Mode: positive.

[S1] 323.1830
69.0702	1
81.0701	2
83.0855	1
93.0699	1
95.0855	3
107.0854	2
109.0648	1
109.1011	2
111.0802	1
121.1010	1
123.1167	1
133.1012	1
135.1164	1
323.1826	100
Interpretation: Candidate ion formulas, none certain: C18H27O5+ 0.29. Low-mass fragments fit 135.1164 C10H15+, 123.1167 C9H15+, 109.1011 C8H13+, 107.0854 C8H11+, 95.0855 C7H11+, 93.0699 C7H9+, 83.0855 C6H11+, 81.0701 C6H9+, 69.0702 C5H9+. Elutes at 3.9 min.

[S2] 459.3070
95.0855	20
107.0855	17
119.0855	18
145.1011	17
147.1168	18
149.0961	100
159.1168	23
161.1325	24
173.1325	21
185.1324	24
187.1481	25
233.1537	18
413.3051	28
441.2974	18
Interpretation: Ion formula probably C28H43O5+. This scan alone may not settle the call. Confidence 0.69. Elutes at 3.9 min.
Peaks:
  95.0855 C7H11+
  107.0855 C8H11+
  119.0855 C9H11+
  145.1011 C11H13+
  147.1168 C11H15+
  149.0961 C10H13O+
  159.1168 C12H15+
  161.1325 C12H17+
  173.1325 C13H17+
  185.1324 C14H17+
  187.1481 C14H19+
  233.1537 C15H21O2+
  413.3051 C27H41O3+ loss of CH2O2
  441.2974 C28H41O4+ loss of H2O

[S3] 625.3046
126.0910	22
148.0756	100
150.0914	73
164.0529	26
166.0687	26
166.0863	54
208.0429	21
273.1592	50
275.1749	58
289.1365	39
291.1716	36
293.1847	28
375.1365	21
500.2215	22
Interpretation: Likely formula C33H44N4O6S ([M+H]+, ion C33H45N4O6S+). Likely class: Tetrapyrroles and derivatives. Confidence 0.76. Elutes at 3.9 min.
Peaks:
  126.0910 C7H12NO+
  148.0756 C9H10NO+
  150.0914 C9H12NO+
  164.0529 C9H10NS+
  166.0687 C9H12NS+
  166.0863 C9H12NO2+
  208.0429 C10H10NO2S+
  273.1592 C16H21N2O2+
  275.1749 C16H23N2O2+
  289.1365 C16H21N2OS+
  291.1716 C16H23N2O3+
  293.1847 C16H25N2O3+
  375.1365 C19H23N2O4S+
  500.2215 C26H34N3O5S+

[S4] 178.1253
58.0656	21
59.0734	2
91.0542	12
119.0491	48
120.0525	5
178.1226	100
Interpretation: Likely formula C11H15NO ([M+H]+, ion C11H16NO+). Confidence 0.90. Elutes at 3.9 min.
Peaks:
  58.0656 C3H8N+
  91.0542 C7H7+ loss of C4H9NO
  119.0491 C8H7O+ loss of C3H9N
  178.1226 C11H16NO+ precursor

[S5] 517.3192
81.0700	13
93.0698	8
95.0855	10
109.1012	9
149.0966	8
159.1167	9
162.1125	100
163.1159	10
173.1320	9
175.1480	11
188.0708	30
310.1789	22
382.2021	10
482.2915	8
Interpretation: Ion formula probably C30H45O7+. This scan alone may not settle the call. Some main peaks are unassigned, so the spectrum may be mixed. Elutes at 3.9 min.

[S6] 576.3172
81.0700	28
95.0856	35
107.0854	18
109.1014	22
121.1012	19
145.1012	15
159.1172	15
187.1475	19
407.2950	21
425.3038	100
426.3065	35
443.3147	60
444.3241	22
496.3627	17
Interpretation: Candidate ion formulas, none certain: C31H46NO9+ 0.31. Neutral losses: SO3 to 496.3627. Low-mass fragments fit 159.1172 C12H15+, 145.1012 C11H13+, 109.1014 C8H13+, 107.0854 C8H11+, 95.0856 C7H11+, 81.0700 C6H9+. Elutes at 4.0 min.

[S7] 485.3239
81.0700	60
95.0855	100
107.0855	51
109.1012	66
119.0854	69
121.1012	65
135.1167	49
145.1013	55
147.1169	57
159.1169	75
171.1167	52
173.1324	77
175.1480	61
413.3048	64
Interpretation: Likely formula C30H44O5 ([M+H]+, ion C30H45O5+). Confidence 0.83. Elutes at 4.0 min.
Peaks:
  81.0700 C6H9+
  95.0855 C7H11+
  107.0855 C8H11+
  109.1012 C8H13+
  119.0854 C9H11+
  135.1167 C10H15+
  145.1013 C11H13+
  147.1169 C11H15+
  159.1169 C12H15+
  171.1167 C13H15+
  173.1324 C13H17+
  175.1480 C13H19+
  413.3048 C27H41O3+ loss of C3H4O2

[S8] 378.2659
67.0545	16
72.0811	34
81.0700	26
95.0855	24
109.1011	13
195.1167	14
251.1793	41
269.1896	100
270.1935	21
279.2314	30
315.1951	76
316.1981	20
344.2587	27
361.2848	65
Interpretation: Low-mass fragments fit 109.1011 C8H13+, 95.0855 C7H11+, 81.0700 C6H9+, 72.0811 C4H10N+, 67.0545 C5H7+. Elutes at 4.0 min.

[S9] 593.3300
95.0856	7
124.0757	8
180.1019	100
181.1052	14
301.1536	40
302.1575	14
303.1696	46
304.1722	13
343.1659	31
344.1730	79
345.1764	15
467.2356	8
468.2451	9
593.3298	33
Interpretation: [M+H]+ of C33H44N4O6; best candidate, uncertain: Urobilinogen, CCC1=C(C)C(Cc2[nH]c(Cc3[nH]c(CC4NC(=O)C(C)=C4CC)c(C)c3CCC(=O)O)c(CCC(=O)O)c2C)NC1=O. Likely class: Tetrapyrroles and derivatives. Confidence 0.59. Elutes at 4.0 min.
Peaks:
  95.0856 C7H11+
  124.0757 C7H10NO+
  180.1019 C10H14NO2+
  301.1536 C17H21N2O3+
  303.1696 C17H23N2O3+
  343.1659 C19H23N2O4+
  344.1730 C19H24N2O4+•
  467.2356 C30H31N2O3+
  593.3298 C33H45N4O6+ precursor
Possible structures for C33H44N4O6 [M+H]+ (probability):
  Urobilinogen, CCC1=C(C)C(Cc2[nH]c(Cc3[nH]c(CC4NC(=O)C(C)=C4CC)c(C)c3CCC(=O)O)c(CCC(=O)O)c2C)NC1=O (59%)
  CCC1=C(C)C(Cc2[nH]c(Cc3[nH]c(CC4NC(=O)C(CC)=C4C)c(C)c3CCC(=O)O)c(CCC(=O)O)c2C)NC1=O (6%)
  none of these (35%)

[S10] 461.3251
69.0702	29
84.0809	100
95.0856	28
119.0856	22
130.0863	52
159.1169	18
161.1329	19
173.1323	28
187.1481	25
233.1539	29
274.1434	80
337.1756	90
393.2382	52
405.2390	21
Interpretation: Low-mass fragments fit 173.1323 C13H17+, 161.1329 C12H17+, 159.1169 C12H15+, 119.0856 C9H11+, 95.0856 C7H11+, 84.0809 C5H10N+, 69.0702 C5H9+. Commonly read as 84.0809 (lysine or pipecolate immonium), though other structures fit. Elutes at 4.0 min.

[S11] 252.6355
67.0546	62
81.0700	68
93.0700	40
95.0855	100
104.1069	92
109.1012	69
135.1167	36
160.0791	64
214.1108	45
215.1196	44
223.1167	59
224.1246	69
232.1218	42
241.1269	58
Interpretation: Not annotated. Elutes at 4.0 min.

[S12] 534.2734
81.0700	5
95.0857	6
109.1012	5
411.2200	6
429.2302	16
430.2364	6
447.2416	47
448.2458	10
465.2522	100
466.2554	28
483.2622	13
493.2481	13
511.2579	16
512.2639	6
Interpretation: Candidate ion formulas, none certain: C25H44NO9S+ 0.20. Low-mass fragments fit 109.1012 C8H13+, 95.0857 C7H11+. Elutes at 4.0 min.

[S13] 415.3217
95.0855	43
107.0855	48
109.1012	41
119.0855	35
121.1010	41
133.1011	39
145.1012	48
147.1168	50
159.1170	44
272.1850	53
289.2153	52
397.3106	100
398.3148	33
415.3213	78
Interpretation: Likely formula C27H46O5 ([M+H-2H2O]+, ion C27H43O3+). Confidence 0.71. Elutes at 4.1 min.
Peaks:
  95.0855 C7H11+
  107.0855 C8H11+
  109.1012 C8H13+
  119.0855 C9H11+
  145.1012 C11H13+
  147.1168 C11H15+
  159.1170 C12H15+
  289.2153 C19H29O2+
  397.3106 C27H41O2+ loss of H2O
  415.3213 C27H43O3+ precursor
Possible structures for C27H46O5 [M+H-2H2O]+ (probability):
  trihydroxycholestanoic acid, CC(CCCC(C)C1CCC2C3C(O)CC4CC(O)CCC4(C)C3CC(O)C12C)C(=O)O (14%)
  none of these (86%)

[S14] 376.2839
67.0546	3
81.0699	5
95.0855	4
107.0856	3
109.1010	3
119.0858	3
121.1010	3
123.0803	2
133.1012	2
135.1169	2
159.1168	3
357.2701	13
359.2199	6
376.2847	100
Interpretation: Ion formula probably C23H38NO3+. Confidence 0.70. Elutes at 4.1 min.
Peaks:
  67.0546 C5H7+
  81.0699 C6H9+
  95.0855 C7H11+
  107.0856 C8H11+
  109.1010 C8H13+
  119.0858 C9H11+
  123.0803 C8H11O+
  135.1169 C10H15+
  159.1168 C12H15+
  376.2847 C23H38NO3+ precursor

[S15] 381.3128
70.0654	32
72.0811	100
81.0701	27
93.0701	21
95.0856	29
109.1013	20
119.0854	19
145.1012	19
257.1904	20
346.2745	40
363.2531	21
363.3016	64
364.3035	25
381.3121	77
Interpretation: Likely formula C22H40N2O3 ([M+H]+, ion C22H41N2O3+). Confidence 0.87. Elutes at 4.1 min.
Peaks:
  70.0654 C4H8N+
  72.0811 C4H10N+
  81.0701 C6H9+
  93.0701 C7H9+
  95.0856 C7H11+
  109.1013 C8H13+
  119.0854 C9H11+
  145.1012 C11H13+
  346.2745 C22H36NO2+ loss of H2O + NH3
  363.3016 C22H39N2O2+ loss of H2O
  381.3121 C22H41N2O3+ precursor
Possible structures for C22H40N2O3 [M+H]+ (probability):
  CCCCCC(O)C=CC1CCC(=O)C1CCCCC(=O)NCCCCN (in silico) (10%)
  none of these (90%)

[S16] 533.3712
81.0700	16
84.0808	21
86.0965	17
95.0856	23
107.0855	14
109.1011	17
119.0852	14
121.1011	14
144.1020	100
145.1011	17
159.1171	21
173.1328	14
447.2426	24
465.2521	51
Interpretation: Low-mass fragments fit 173.1328 C13H17+, 159.1171 C12H15+, 145.1011 C11H13+, 119.0852 C9H11+, 109.1011 C8H13+, 107.0855 C8H11+, 95.0856 C7H11+, 86.0965 C5H12N+, 84.0808 C5H10N+, 81.0700 C6H9+. Commonly read as 84.0808 (lysine or pipecolate immonium), though other structures fit. Elutes at 4.1 min.

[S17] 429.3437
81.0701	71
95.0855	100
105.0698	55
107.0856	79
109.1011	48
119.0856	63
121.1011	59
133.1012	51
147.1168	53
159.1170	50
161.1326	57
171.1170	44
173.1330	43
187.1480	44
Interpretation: Candidate ion formulas, none certain: C22H45N4O4+ 0.19. Low-mass fragments fit 173.1330 C13H17+, 171.1170 C13H15+, 161.1326 C12H17+, 159.1170 C12H15+, 147.1168 C11H15+, 119.0856 C9H11+, 109.1011 C8H13+, 107.0856 C8H11+, 105.0698 C8H9+, 95.0855 C7H11+, 81.0701 C6H9+. Elutes at 4.1 min.

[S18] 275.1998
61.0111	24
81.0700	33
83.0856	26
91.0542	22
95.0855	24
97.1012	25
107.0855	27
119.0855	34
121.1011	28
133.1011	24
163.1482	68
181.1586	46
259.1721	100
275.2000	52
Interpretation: The ion is C18H27O2+. Confidence 1.00. Elutes at 4.1 min.
Peaks:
  81.0700 C6H9+
  83.0856 C6H11+
  91.0542 C7H7+
  95.0855 C7H11+
  97.1012 C7H13+
  107.0855 C8H11+
  119.0855 C9H11+
  163.1482 C12H19+
  181.1586 C12H21O+ loss of C6H6O
  275.2000 C18H27O2+ precursor

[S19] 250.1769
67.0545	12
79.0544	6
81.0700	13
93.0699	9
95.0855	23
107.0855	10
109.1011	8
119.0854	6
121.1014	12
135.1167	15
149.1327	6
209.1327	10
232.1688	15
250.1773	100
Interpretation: Ion formula probably C13H25NNaO2+. Another ion of the same compound would help confirm this. Confidence 0.81. Elutes at 4.1 min.
Peaks:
  67.0545 C5H7+
  79.0544 C6H7+
  81.0700 C6H9+
  93.0699 C7H9+
  95.0855 C7H11+
  107.0855 C8H11+
  109.1011 C8H13+
  119.0854 C9H11+
  135.1167 C10H15+
  149.1327 C11H17+
  250.1773 C13H25NNaO2+ precursor

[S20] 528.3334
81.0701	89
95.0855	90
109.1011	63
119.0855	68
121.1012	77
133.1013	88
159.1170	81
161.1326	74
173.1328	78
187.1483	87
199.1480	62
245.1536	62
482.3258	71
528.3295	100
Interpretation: Likely formula C31H45NO6 ([M+H]+, ion C31H46NO6+). This scan alone may not settle the call. Confidence 0.76. Elutes at 4.1 min.
Peaks:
  81.0701 C6H9+
  95.0855 C7H11+
  109.1011 C8H13+
  119.0855 C9H11+
  159.1170 C12H15+
  161.1326 C12H17+
  173.1328 C13H17+
  187.1483 C14H19+
  199.1480 C15H19+
  245.1536 C16H21O2+
  482.3258 C30H44NO4+ loss of CH2O2
  528.3295 C31H46NO6+ precursor

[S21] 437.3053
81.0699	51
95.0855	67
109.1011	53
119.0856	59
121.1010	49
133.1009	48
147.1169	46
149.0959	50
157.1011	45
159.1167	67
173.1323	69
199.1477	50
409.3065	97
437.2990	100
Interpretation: Low-mass fragments fit 173.1323 C13H17+, 159.1167 C12H15+, 157.1011 C12H13+, 147.1169 C11H15+, 119.0856 C9H11+, 109.1011 C8H13+, 95.0855 C7H11+, 81.0699 C6H9+. Elutes at 4.1 min.

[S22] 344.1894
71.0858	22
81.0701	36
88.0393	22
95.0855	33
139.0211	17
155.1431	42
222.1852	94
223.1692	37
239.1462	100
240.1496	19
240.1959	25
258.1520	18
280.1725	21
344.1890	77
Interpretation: Likely formula C17H29NO4S ([M+H]+, ion C17H30NO4S+). Likely class: Carboxylic acids and derivatives. Confidence 0.77. Elutes at 4.1 min.
Peaks:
  71.0858 C5H11+
  81.0701 C6H9+
  88.0393 C3H6NO2+
  95.0855 C7H11+
  139.0211 C7H7OS+
  155.1431 C10H19O+
  222.1852 C14H24NO+
  223.1692 C14H23O2+
  239.1462 C14H23OS+
  240.1959 C14H26NO2+
  258.1520 C13H24NO2S+ loss of C4H6O2
  280.1725 C16H26NOS+ loss of CH2O2 + H2O
  344.1890 C17H30NO4S+ precursor

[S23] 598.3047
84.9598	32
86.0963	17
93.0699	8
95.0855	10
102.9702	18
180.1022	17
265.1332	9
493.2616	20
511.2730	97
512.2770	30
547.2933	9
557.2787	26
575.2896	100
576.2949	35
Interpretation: Low-mass fragments fit 95.0855 C7H11+, 93.0699 C7H9+, 86.0963 C5H12N+. Commonly read as 86.0963 (leucine or isoleucine immonium), though other structures fit. Elutes at 4.1 min.

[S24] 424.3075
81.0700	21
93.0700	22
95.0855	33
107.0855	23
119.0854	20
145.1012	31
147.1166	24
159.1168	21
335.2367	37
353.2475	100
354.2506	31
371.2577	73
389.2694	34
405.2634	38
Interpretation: Likely 3-Dehydrocholic acid, CC(CCC(=O)O)C1CCC2C3C(O)CC4CC(=O)CCC4(C)C3CC(O)C12C or a close isomer (C24H38O5, [M+NH4]+). Likely class: Steroids and steroid derivatives. This scan alone may not settle the call. Confidence 0.77. Elutes at 4.2 min.
Peaks:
  81.0700 C6H9+
  93.0700 C7H9+
  95.0855 C7H11+
  107.0855 C8H11+
  119.0854 C9H11+
  145.1012 C11H13+
  147.1166 C11H15+
  159.1168 C12H15+
  335.2367 C24H31O+ loss of H11NO4
  353.2475 C24H33O2+ loss of H9NO3
  371.2577 C24H35O3+ loss of 2 H2O + NH3
  389.2694 C24H37O4+ loss of H2O + NH3
Possible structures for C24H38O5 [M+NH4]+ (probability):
  3-Dehydrocholic acid, CC(CCC(=O)O)C1CCC2C3C(O)CC4CC(=O)CCC4(C)C3CC(O)C12C (16%)
  none of these (84%)

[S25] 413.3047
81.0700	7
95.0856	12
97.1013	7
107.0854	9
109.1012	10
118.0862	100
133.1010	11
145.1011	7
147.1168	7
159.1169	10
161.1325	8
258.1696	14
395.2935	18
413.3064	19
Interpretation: The ion is C27H41O3+. Some main peaks are unassigned, so the spectrum may be mixed. Elutes at 4.2 min.

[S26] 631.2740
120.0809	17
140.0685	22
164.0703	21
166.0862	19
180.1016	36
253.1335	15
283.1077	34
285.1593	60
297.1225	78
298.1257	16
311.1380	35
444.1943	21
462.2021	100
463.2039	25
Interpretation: Low-mass fragments fit 120.0809 C8H10N+. Commonly read as 120.0809 (phenylalanine immonium), though other structures fit. Elutes at 4.2 min.

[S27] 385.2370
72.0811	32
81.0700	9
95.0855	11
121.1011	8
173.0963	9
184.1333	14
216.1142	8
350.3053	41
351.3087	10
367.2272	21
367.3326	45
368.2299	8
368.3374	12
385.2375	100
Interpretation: Neutral losses: H2O to 367.2272. Low-mass fragments fit 95.0855 C7H11+, 81.0700 C6H9+, 72.0811 C4H10N+. Elutes at 4.2 min.

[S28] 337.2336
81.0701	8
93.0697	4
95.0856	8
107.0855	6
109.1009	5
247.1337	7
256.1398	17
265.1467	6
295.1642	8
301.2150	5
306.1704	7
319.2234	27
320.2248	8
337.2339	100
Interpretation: Likely formula C18H34O4 ([M+Na]+, ion C18H34NaO4+). Confidence 0.71. Elutes at 4.2 min.
Peaks:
  81.0701 C6H9+
  93.0697 C7H9+
  95.0856 C7H11+
  107.0855 C8H11+
  109.1009 C8H13+
  319.2234 C18H32NaO3+ loss of H2O
  337.2339 C18H34NaO4+ precursor

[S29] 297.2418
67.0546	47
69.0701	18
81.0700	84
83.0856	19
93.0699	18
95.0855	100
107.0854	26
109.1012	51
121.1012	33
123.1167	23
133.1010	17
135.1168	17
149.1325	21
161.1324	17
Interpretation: A weak lead: FA 18:1;O2, C18H34O4, [M+H-H2O]+. Confidence 0.54. Elutes at 4.2 min.
Peaks:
  67.0546 C5H7+
  69.0701 C5H9+
  81.0700 C6H9+
  83.0856 C6H11+
  93.0699 C7H9+
  95.0855 C7H11+
  107.0854 C8H11+
  109.1012 C8H13+
  123.1167 C9H15+
  135.1168 C10H15+
  149.1325 C11H17+
  161.1324 C12H17+

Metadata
Organism: Mus musculus
Instrument: Q Exactive
Preparation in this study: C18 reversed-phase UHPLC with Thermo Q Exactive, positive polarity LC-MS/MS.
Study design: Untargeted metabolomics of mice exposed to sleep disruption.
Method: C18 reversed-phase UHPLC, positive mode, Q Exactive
Strain: C57BL/6N
Treatment: sleep disruption (group not specified)
Study: ONR MouseStudy
Accession: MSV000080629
